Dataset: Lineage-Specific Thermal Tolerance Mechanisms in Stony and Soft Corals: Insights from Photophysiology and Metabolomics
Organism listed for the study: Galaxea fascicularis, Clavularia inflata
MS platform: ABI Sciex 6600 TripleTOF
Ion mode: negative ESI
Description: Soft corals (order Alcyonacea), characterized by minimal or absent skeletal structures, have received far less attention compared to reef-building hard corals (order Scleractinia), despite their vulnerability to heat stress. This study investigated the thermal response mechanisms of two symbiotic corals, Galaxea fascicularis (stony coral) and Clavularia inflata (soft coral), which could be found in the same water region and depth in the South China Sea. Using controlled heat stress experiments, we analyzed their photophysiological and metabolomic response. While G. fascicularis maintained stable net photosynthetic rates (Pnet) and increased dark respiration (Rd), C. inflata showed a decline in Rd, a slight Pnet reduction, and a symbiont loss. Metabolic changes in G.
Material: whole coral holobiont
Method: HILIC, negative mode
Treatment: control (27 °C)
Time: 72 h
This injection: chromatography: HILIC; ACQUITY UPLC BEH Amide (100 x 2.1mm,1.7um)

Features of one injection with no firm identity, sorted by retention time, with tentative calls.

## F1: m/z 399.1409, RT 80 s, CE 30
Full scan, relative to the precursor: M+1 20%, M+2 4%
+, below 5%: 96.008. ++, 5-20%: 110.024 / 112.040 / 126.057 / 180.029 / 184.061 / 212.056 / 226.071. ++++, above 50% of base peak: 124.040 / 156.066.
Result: Probably not a sample metabolite as such: magnesium adduct ion, MgC16H25NO9-. Confidence 0.58.

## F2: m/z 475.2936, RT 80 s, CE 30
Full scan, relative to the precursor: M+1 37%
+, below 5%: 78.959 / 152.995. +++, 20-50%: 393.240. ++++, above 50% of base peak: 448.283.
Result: Losses from the precursor: HCN to 448.283. Tentative formulas, best first: C23H44N2O6P- (100% of fragment height). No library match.

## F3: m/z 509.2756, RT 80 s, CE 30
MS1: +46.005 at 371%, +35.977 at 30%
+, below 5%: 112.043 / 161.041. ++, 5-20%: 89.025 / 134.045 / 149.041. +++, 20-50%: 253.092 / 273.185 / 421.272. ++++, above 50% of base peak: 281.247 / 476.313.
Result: Best ion formula, uncertain: C27H41O9-. A better scan would help confirm this. Much of the strong signal is not assigned to this ion.

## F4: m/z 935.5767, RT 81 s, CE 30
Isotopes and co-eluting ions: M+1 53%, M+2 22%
+, below 5%: 750.563 / 900.683 / 932.567. ++, 5-20%: 903.551 [C47H85O12P2-]. ++++, above 50% of base peak: 935.582 [C48H89O13P2- (precursor)].
Result: The ion is C48H89O13P2-. A better scan would help confirm this. Confidence 0.91.
Possible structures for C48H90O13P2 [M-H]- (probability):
  CCCCCC=CCC=CCC=CCCCCC(=O)OCC(COP(=O)(O)OCC(O)COP(=O)(O)O)OC(=O)CCCCCCCCCCCCCCCCCCCCCCC 0.18
  CCCCCC=CCC=CCC=CCCCCC(=O)OC(COC(=O)CCCCCCCCCCCCCCCCCCCCCCC)COP(=O)(O)OCC(O)COP(=O)(O)O 0.05
  CCCCCC=CCC=CCC=CCCCCCCCCC(=O)OCC(COP(=O)(O)OCC(O)COP(=O)(O)O)OC(=O)CCCCCCCCCCCCCCCCCCC 0.03
  none of these 0.74

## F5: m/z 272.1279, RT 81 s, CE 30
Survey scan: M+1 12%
+++, 20-50%: 42.001 / 120.042 / 132.043 [C8H6NO-] / 254.123. ++++, above 50% of base peak: 87.008 [C3H3O3-] / 91.056 [C7H7-] / 122.059 [C7H8NO-] / 150.054 [C8H8NO2-] / 226.122 [C15H16NO-] / 254.112.
Result: Best ion formula, uncertain: C16H18NO3-. A better scan would help confirm this. Confidence 0.83.

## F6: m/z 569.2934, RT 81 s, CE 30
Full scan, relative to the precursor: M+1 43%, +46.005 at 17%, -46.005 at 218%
+, below 5%: 252.290. ++, 5-20%: 151.045 / 175.148 [C13H19-] / 229.198 [C17H25-] / 254.101. +++, 20-50%: 273.183 [C18H25O2-]. ++++, above 50% of base peak: 253.091 [C9H17O8-].
Result: Best ion formula, uncertain: C29H45O11-. Confidence 0.66.

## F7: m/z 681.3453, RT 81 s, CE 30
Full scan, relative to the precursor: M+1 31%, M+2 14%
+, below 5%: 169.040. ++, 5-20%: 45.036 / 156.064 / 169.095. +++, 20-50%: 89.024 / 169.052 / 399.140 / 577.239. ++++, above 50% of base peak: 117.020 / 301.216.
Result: Low-mass fragments fit 89.024 C3H5O3-, 45.036 C2H5O-. Often a marker: 89.024 (lactate); isomers are possible. Formula: undetermined. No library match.

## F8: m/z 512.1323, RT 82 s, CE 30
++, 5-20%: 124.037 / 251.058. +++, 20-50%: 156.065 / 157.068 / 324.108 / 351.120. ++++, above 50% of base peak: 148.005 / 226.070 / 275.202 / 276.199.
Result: Tentative formulas, best first: C22H27NO11P- (97% of fragment height). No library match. The spectrum may be mixed.

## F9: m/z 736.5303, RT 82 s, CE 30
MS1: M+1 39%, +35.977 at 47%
+, below 5%: 59.016 / 71.014 [C3H3O2-] / 89.024 [C3H5O3-] / 113.025 [C5H5O3-] / 119.038 / 303.236 / 662.468 [C38H64NO8-]. ++, 5-20%: 179.057 [C6H11O6-] / 556.470 [C36H62NO3-]. ++++, above 50% of base peak: 736.536 [C42H74NO9- (precursor)].
Result: Likely the lipid HexCer 36:4;O3 (C42H75NO9, [M-H]-). Confidence 0.79.

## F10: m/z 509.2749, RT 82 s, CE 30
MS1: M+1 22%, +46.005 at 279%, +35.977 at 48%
++, 5-20%: 89.024 [C3H5O3-] / 141.051 / 179.045. +++, 20-50%: 161.045 [C6H9O5-] / 509.270 [C27H41O9- (precursor)]. ++++, above 50% of base peak: 134.048 / 229.195 [C17H25-] / 253.094 [C9H17O8-] / 273.182 / 281.247 [C18H33O2-].
Result: Best ion formula, uncertain: C27H41O9-. Confidence 0.80.

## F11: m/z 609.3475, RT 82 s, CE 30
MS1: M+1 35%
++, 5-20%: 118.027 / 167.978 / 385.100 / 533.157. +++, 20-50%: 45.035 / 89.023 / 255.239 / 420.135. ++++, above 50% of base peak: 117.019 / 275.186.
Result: Low-mass fragments fit 89.023 C3H5O3-, 45.035 C2H5O-. Often a marker: 89.023 (lactate); isomers are possible. Formula: undetermined. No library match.

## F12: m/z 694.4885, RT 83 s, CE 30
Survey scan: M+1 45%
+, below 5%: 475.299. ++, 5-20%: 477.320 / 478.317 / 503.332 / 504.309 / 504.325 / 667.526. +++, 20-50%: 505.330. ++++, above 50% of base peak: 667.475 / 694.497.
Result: Losses from the precursor: HCN to 667.475. Tentative formulas, best first: C39H68NO9- (88% of fragment height). Top candidate: [M-H]- of C39H69NO9. If C39H68NO9-: peaks explained: 667.475 C38H67O9-, 503.332 C30H47O6-, 478.317 C27H44NO6-, 477.320 C28H45O6-. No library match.

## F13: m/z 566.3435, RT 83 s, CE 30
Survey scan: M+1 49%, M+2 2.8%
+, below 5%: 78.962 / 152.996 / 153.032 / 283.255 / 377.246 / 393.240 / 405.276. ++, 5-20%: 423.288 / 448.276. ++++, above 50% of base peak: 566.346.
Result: Tentative formulas, best first: C27H53NO9P- (93% of fragment height). If C27H53NO9P-: main product ions: 423.288 C21H44O6P-, 405.276 C21H42O5P-, 393.240 C19H38O6P-, 377.246 C19H38O5P-, 153.032 C4H10O4P-, 152.996 C3H6O5P-. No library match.

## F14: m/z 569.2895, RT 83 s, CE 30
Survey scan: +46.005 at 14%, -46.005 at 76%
+, below 5%: 161.043 / 169.061 / 175.150 [C13H19-]. ++, 5-20%: 229.196 [C17H25-]. +++, 20-50%: 273.184 [C18H25O2-]. ++++, above 50% of base peak: 253.091 [C9H17O8-].
Result: Best ion formula, uncertain: C29H45O11-. Confidence 0.66.

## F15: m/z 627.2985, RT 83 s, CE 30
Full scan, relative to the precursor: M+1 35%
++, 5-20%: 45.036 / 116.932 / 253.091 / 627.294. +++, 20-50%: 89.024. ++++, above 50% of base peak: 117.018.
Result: Low-mass fragments fit 89.024 C3H5O3-, 45.036 C2H5O-. Often a marker: 89.024 (lactate); isomers are possible. Formula: undetermined. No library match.
